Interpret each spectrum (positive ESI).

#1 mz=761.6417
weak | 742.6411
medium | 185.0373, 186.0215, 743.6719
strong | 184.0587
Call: Ion formula probably C43H88N2O6P+. What was isolated is the M+2 isotope of that ion. RT = 22.0 min

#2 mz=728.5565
weak | 390.2720
medium | 337.2190, 710.4775
strong | 392.2335 [C22H35NO3P+]
Call: Ion formula probably C41H79NO7P+. This scan alone may not settle the call. (p = 0.70). RT = 22.0 min

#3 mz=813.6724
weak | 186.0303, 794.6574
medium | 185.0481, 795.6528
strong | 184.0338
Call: Ion formula probably C47H92N2O6P+. What was isolated is the M+2 isotope of that ion. RT = 22.2 min

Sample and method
Mass spectrometer: LTQ Velos ETD
Study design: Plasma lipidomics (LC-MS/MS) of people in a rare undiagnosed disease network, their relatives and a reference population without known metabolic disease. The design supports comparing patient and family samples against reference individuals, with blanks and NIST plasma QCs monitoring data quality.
Method: LC-MS/MS lipidomics positive mode
Run type: pooled QC
Dataset: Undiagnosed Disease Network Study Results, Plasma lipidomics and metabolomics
